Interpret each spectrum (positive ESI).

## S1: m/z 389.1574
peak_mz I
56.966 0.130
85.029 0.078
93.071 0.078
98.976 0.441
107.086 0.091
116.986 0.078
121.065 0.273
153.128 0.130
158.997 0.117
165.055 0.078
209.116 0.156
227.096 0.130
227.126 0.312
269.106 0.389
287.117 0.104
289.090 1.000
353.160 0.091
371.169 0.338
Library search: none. No confident formula. By mass alone: 153.128 C10H17O+, 121.065 C8H9O+, 107.086 C8H11+, 93.071 C7H9+, 85.029 C4H5O2+. Collision energy 27.5.

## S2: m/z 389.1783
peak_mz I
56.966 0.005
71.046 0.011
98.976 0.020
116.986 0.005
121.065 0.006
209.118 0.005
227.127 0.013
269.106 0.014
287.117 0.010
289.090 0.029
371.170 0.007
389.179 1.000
Best ion formula, uncertain: C16H30NaO9+. Collision energy 27.5.

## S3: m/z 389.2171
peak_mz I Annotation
81.071 0.218 C6H9+
91.055 0.212 C7H7+
95.086 0.163 C7H11+
107.086 0.332 C8H11+
121.065 0.186 C8H9O+
121.101 0.312 C9H13+
123.081 0.141 C8H11O+
137.060 0.320 C8H9O2+
147.117 0.137 C11H15+
149.096 0.394 C10H13O+
149.132 0.138 C11H17+
151.112 0.152 C10H15O+
163.148 0.165 C12H19+
167.070 0.163 C9H11O3+
173.133 0.178 C13H17+
191.143 0.467 C13H19O+ (loss of C6H14O7)
209.154 0.587 C13H21O2+ (loss of C6H12O6)
286.201 1.000
C19H33O8+; most likely C19H32O8 as [M+H]+. No structure assigned. Class: Fatty Acyls. Confidence 0.92. Collision energy 27.5.

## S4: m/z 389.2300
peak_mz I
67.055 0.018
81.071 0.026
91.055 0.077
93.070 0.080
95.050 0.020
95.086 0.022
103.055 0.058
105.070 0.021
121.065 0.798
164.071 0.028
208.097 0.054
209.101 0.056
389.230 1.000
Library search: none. No confident formula. By mass alone: 121.065 C8H9O+, 103.055 C8H7+, 93.070 C7H9+, 91.055 C7H7+. Collision energy 27.5.

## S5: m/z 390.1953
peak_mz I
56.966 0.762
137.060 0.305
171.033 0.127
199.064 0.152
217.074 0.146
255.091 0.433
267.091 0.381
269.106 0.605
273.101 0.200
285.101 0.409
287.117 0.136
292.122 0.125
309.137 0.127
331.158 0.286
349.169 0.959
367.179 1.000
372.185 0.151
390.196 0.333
Reads as metal adduct ion. Confidence 0.69. Collision energy 27.5.

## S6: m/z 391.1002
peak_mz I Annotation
69.034 0.021 C4H5O+
71.050 0.038 C4H7O+
85.029 0.020 C4H5O2+
93.071 0.020 C7H9+
107.086 0.020 C8H11+
117.034 0.021 C8H5O+
121.066 0.022 C8H9O+
145.029 0.055 C9H5O2+
149.023 0.047 C8H5O3+
149.096 0.044 C10H13O+
167.107 0.180 C10H15O2+
177.055 0.077 C10H9O3+ feruloyl acylium
197.042 0.033 C7H10NaO5+ (loss of C10H10O4)
199.037 0.043 C10H8NaO3+ (loss of C7H12O6)
209.117 0.034 C12H17O3+ (loss of C5H3NaO6)
215.053 0.081 C7H12NaO6+ (loss of C10H8O3)
373.089 0.036 C17H18NaO8+ (loss of H2O)
391.100 1.000 C17H20NaO9+ precursor
Likely 3-O-Feruloylquinic acid, COc1cc(C=CC(=O)OC2CC(O)(C(=O)O)CC(O)C2O)ccc1O (C17H20O9, [M+Na]+). Confidence 0.78. Collision energy 27.5.
Chance of each structure for C17H20O9 [M+Na]+: 3-O-Feruloylquinic acid, COc1cc(C=CC(=O)OC2CC(O)(C(=O)O)CC(O)C2O)ccc1O: 0.78; 4-Feruloylquinic acid, COc1cc(C=CC(=O)OC2C(O)CC(O)(C(=O)O)CC2O)ccc1O: 0.06; COc1ccc(C=CC(=O)OC2C(O)CC(O)(C(=O)O)CC2O)cc1O: 0.03; none of these: 0.13

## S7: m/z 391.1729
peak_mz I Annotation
69.034 0.005 C4H5O+
91.055 0.005 C7H7+
119.086 0.005 C9H11+
121.065 0.007 C8H9O+
129.055 0.005 C6H9O3+
133.101 0.008 C10H13+
149.024 0.012 C8H5O3+
151.112 0.008 C10H15O+
211.134 0.006 C12H19O3+ (loss of C7H9NaO4)
231.135 0.016 C13H20NaO2+ (loss of C6H8O5)
259.132 0.005 C14H20NaO3+ (loss of C5H8O4)
391.173 1.000 C19H28NaO7+ precursor
Best ion formula, uncertain: C19H28NaO7+. Confidence 0.77. Collision energy 27.5.
Chance of each structure for C19H28O7 [M+Na]+: O=C(OCCCCCO)c1cc(CO)cc(C(=O)OCCCCCO)c1: 0.05; CC(=O)OCC12CCC(C)(O)C3CC4(O)C(CC(OC(C)=O)C41C)OC32: 0.04; CC(=O)OCC(C)(O)C1CC(=O)C(C2(COC(C)=O)CCC3OC32C)C1 (in silico): 0.03; none of these: 0.88

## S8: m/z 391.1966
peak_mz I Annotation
69.034 0.069 C4H5O+
71.050 0.215 C4H7O+
79.055 0.083 C6H7+
83.050 0.053 C5H7O+
93.071 0.078 C7H9+
105.070 0.056 C8H9+
107.086 0.090 C8H11+
119.086 0.058 C9H11+
121.102 0.096 C9H13+
129.055 0.046 C6H9O3+
131.086 0.058 C10H11+
145.101 0.059 C11H13+
149.096 0.253 C10H13O+
163.112 0.123 C11H15O+
167.107 1.000 C10H15O2+
191.107 0.124 C12H15O2+
209.117 0.214 C12H17O3+ (loss of C6H14O6)
227.128 0.058 C12H19O4+ (loss of C6H12O5)
C18H31O9+; most likely C18H30O9 as [M+H]+. No structure assigned. Confidence 0.84. Collision energy 27.5.

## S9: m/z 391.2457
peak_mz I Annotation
67.055 0.007 C5H7+
69.071 0.008 C5H9+
79.055 0.007 C6H7+
81.071 0.016 C6H9+
91.055 0.006 C7H7+
93.071 0.014 C7H9+
95.086 0.019 C7H11+
105.070 0.009 C8H9+
107.086 0.010 C8H11+
119.086 0.010 C9H11+
123.117 0.008 C9H15+
131.086 0.007 C10H11+
145.101 0.015 C11H13+
149.024 0.033 C8H5O3+
159.117 0.009 C12H15+
171.117 0.008 C13H15+
187.148 0.011 C14H19+
391.246 1.000 C21H36NaO5+ precursor
C21H36NaO5+; most likely C21H36O5 as [M+Na]+. No structure assigned. Confidence 0.89. Collision energy 27.5.

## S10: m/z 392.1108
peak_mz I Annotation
98.985 0.168
125.000 0.368
142.065 0.091 C10H8N+
144.045 0.085 C9H6NO+
146.060 0.045 C9H8NO+
170.060 0.354 C11H8NO+
176.071 0.138 C10H10NO2+
198.055 0.157 C12H8NO2+ (loss of C8H9F3O2)
202.086 0.799 C12H12NO2+ (loss of C8H5F3O2)
204.066 0.091 C11H10NO3+ (loss of C9H7F3O)
220.098 0.047
230.081 0.478 C13H12NO3+ (loss of C7H5F3O)
262.108 0.267 C14H16NO4+ (loss of C6HF3)
294.134 0.104
300.063 0.060
328.059 0.126 C18H9F3NO2+ (loss of C2H8O2)
360.084 0.437 C19H13F3NO3+ (loss of CH4O)
392.111 1.000 C20H17F3NO4+ precursor
Best ion formula, uncertain: C20H17F3NO4+. Confidence 0.58. Collision energy 27.5.
Chance of each structure for C20H16F3NO4 [M+H]+: COC(=O)C(C#N)=Cc1ccc(OC)c(COc2cccc(C(F)(F)F)c2)c1: 0.38; O=C(CO)c1ccc2ccn(CCOc3cccc(C(F)(F)F)c3)c(=O)c2c1: 0.04; none of these: 0.58

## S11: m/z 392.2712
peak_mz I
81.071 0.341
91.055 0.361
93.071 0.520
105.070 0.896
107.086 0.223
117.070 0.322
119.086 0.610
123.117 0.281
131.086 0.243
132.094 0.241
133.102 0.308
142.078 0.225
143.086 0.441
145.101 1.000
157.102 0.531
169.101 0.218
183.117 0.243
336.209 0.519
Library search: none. Candidate ion formulas, none certain: C25H34N3O+, score 0.09. Precursor loses C4H8 to 336.209. By mass alone: 169.101 C13H13+, 157.102 C12H13+, 145.101 C11H13+, 143.086 C11H11+, 133.102 C10H13+, 131.086 C10H11+, 123.117 C9H15+, 119.086 C9H11+, 117.070 C9H9+, 107.086 C8H11+, 105.070 C8H9+, 93.071 C7H9+, 91.055 C7H7+. Collision energy 27.5.

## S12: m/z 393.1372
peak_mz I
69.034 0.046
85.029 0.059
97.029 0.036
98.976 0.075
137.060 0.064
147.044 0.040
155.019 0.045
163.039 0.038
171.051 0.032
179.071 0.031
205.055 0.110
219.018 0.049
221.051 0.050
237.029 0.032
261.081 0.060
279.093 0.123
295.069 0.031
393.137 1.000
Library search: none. No confident formula. By mass alone: 97.029 C5H5O2+, 85.029 C4H5O2+. Collision energy 27.5.

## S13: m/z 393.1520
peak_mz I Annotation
137.060 0.038
204.088 0.066 C9H10N5O+ (loss of C7H11NO5)
216.088 1.000
217.096 0.031
218.103 0.035
225.064 0.108
226.072 0.034
230.104 0.109 C11H12N5O+ (loss of C5H9NO5)
240.088 0.553
246.099 0.077
258.099 0.026
268.083 0.059
272.114 0.040
300.109 0.564 C14H14N5O3+ (loss of C2H7NO3)
343.113 0.026
361.126 0.056 C15H17N6O5+ (loss of CH4O)
375.142 0.067 C16H19N6O5+ (loss of H2O)
393.152 0.378 C16H21N6O6+ precursor
[M+H]+ of C16H20N6O6; best candidate, uncertain: COC(=O)NC(C(=O)OC)C(O)Cc1c(C)nc2n(C)c3nc[nH]c3c(=O)n12. Confidence 0.66. Collision energy 27.5.
Chance of each structure for C16H20N6O6 [M+H]+: COC(=O)NC(C(=O)OC)C(O)Cc1c(C)nc2n(C)c3nc[nH]c3c(=O)n12: 0.66; COC(=O)NC(CC(O)c1c(C)nc2n(C)c3nc[nH]c3c(=O)n12)C(=O)OC (in silico): 0.03; none of these: 0.31

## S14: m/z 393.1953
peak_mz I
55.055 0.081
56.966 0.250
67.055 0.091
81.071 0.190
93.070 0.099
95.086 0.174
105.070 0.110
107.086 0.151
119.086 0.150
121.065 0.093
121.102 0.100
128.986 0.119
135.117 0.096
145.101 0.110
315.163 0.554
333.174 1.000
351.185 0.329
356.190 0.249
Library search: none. No confident formula. Precursor loses C2H2O to 351.185, C2H4O2 to 333.174. By mass alone: 145.101 C11H13+, 135.117 C10H15+, 121.102 C9H13+, 121.065 C8H9O+, 119.086 C9H11+, 107.086 C8H11+, 105.070 C8H9+, 95.086 C7H11+, 93.070 C7H9+, 81.071 C6H9+. Collision energy 27.5.

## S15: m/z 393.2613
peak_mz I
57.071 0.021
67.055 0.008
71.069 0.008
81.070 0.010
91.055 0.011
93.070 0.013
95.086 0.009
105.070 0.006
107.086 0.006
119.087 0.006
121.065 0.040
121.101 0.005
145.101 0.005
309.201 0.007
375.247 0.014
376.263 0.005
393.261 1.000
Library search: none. No confident formula. By mass alone: 145.101 C11H13+, 121.065 C8H9O+, 107.086 C8H11+, 105.070 C8H9+, 95.086 C7H11+, 93.070 C7H9+, 91.055 C7H7+, 81.070 C6H9+. Collision energy 27.5.

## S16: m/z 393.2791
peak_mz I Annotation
67.055 0.453 C5H7+
79.055 0.439 C6H7+
81.071 0.800 C6H9+
91.055 0.584 C7H7+
93.071 0.890 C7H9+
95.050 0.616 C6H7O+
95.086 0.797 C7H11+
98.985 0.476
105.070 0.933 C8H9+
107.086 0.596 C8H11+
119.086 1.000 C9H11+
121.065 0.727 C8H9O+
131.086 0.438 C10H11+
133.101 0.493 C10H13+
145.101 0.679 C11H13+
155.011 0.859
157.101 0.497 C12H13+
159.117 0.447 C12H15+
C27H37O2+; most likely C27H36O2 as [M+H]+. No structure assigned. Confidence 0.73. Collision energy 27.5.
Chance of each structure for C27H36O2 [M+H]+: 3-hydroxy-10'-apo-alpha-carotenal, CC(C=CC=O)=CC=CC=C(C)C=CC=C(C)C=CC1C(C)=CC(O)CC1(C)C: 0.37; none of these: 0.63

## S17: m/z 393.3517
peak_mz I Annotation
67.055 0.288 C5H7+
69.071 0.225 C5H9+
81.071 0.527 C6H9+
93.070 0.195 C7H9+
95.086 0.640 C7H11+
105.071 0.155 C8H9+
107.086 0.293 C8H11+
109.102 0.291 C8H13+
119.086 0.253 C9H11+
121.101 0.250 C9H13+
123.117 0.153 C9H15+
149.133 0.258 C11H17+
163.149 0.195 C12H19+
213.164 0.436 C16H21+ (loss of C13H24)
215.180 0.265 C16H23+ (loss of C13H22)
241.195 0.208 C18H25+ (loss of C11H20)
255.211 0.266 C19H27+ (loss of C10H18)
393.354 1.000 C29H45+ precursor
Best ion formula, uncertain: C29H45+. Confidence 0.86. Collision energy 27.5.

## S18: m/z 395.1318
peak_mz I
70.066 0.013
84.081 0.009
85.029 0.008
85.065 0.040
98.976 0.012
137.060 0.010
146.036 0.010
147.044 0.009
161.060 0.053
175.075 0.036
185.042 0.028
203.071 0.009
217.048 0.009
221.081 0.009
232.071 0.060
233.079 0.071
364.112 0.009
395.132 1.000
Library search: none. No confident formula. Precursor loses C6H10O5 to 233.079. By mass alone: 85.065 C5H9O+, 85.029 C4H5O2+, 84.081 C5H10N+, 70.066 C4H8N+. Collision energy 27.5.

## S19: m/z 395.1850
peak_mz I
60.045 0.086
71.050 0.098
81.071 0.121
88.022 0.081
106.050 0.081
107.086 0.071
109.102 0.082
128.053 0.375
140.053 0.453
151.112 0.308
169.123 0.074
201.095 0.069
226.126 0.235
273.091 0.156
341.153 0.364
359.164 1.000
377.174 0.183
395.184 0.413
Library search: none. Candidate ion formulas, none certain: C16H31N2O7S+, score 0.33. Precursor loses 2 H2O to 359.164, 3 H2O to 341.153. By mass alone: 169.123 C10H17O2+, 151.112 C10H15O+, 109.102 C8H13+, 107.086 C8H11+, 106.050 C3H8NO3+, 81.071 C6H9+. Collision energy 27.5.

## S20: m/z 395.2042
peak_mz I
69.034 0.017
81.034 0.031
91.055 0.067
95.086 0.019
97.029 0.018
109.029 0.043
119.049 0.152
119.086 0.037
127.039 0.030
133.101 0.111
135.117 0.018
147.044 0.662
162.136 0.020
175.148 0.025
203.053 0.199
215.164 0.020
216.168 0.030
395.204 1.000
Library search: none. Candidate ion formulas, none certain: C19H32NaO7+, score 0.30. By mass alone: 133.101 C10H13+, 119.086 C9H11+, 109.029 C6H5O2+, 91.055 C7H7+. Collision energy 27.5.

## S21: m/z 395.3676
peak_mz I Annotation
55.055 0.137 C4H7+
57.071 0.151 C4H9+
67.055 0.222 C5H7+
69.071 0.186 C5H9+
71.086 0.123 C5H11+
81.071 0.520 C6H9+
91.055 0.141 C7H7+
93.071 0.173 C7H9+
95.086 0.317 C7H11+
105.070 0.236 C8H9+
107.086 0.184 C8H11+
109.102 0.188 C8H13+
131.086 0.172 C10H11+
133.101 0.272 C10H13+
145.101 0.385 C11H13+
147.117 0.246 C11H15+
159.117 0.262 C12H15+
395.368 1.000 C29H47+ precursor
C29H47+; most likely C29H50O2 as [M+H-2H2O]+. No structure assigned. Class: Steroids and steroid derivatives. Confidence 0.86. Collision energy 27.5.

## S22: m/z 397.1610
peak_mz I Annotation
56.966 0.029
70.066 0.037
84.045 0.185 C4H6NO+
85.029 0.317 C4H5O2+
95.014 0.030
98.976 0.035
102.055 0.129 C4H8NO2+
121.065 0.070 C8H9O+
130.050 1.000 C5H8NO3+
144.045 0.162 C9H6NO+
158.974 0.041
172.040 0.056 C10H6NO2+
176.071 0.298 C10H10NO2+
204.066 0.296 C11H10NO3+ (loss of C7H15NO5)
236.092 0.240 C12H14NO4+ (loss of C6H11NO4)
268.118 0.547 C13H18NO5+ (loss of C5H7NO3)
365.134 0.055 C17H21N2O7+ (loss of CH4O)
397.160 0.292 C18H25N2O8+ precursor
Best ion formula, uncertain: C18H25N2O8+. Confidence 0.59. Collision energy 27.5.

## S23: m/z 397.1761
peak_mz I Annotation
91.055 0.035
117.071 0.031
118.066 0.499 C8H8N+
137.060 0.036
142.065 0.040 C10H8N+
143.073 0.041
144.081 0.239 C10H10N+
146.060 0.996 C9H8NO+
147.044 0.046 C9H7O2+
148.048 0.025
170.060 0.081 C11H8NO+
178.087 0.446 C10H12NO2+
188.071 0.684 C11H10NO2+
203.053 0.059
210.113 1.000 C11H16NO3+ (loss of C11H9NO2)
397.174 0.389 C22H25N2O5+ precursor
C22H25N2O5+; most likely C22H24N2O5 as [M+H]+. No structure assigned. Confidence 0.83. Collision energy 27.5.

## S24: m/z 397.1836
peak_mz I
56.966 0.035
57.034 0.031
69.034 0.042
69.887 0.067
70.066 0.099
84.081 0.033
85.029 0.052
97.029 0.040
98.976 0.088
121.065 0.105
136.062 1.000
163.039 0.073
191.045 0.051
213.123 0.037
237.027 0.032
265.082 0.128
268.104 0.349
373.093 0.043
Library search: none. No confident formula. By mass alone: 136.062 C5H6N5+, 121.065 C8H9O+, 85.029 C4H5O2+. Collision energy 27.5.

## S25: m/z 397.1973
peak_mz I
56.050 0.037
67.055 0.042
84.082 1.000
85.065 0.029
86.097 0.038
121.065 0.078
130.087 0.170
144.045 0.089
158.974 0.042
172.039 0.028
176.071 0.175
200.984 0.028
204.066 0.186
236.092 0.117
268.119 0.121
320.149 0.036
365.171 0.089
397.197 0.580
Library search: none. Candidate ion formulas, none certain: C19H29N2O7+, score 0.56. Assuming C19H29N2O7+: main product ions: 365.171 C18H25N2O6+, 268.119 C13H18NO5+, 236.092 C12H14NO4+, 204.066 C11H10NO3+, 176.071 C10H10NO2+, 144.045 C9H6NO+, 130.087 C6H12NO2+, 121.065 C8H9O+, 84.082 C5H10N+, 67.055 C5H7+. Collision energy 27.5.

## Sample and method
Organism listed for the study: Osmanthus fragrans
Acquired on: Q Exactive
Data set: Reference metabolome of Osmanthus fragrans, several tissues, redundant spectra removed
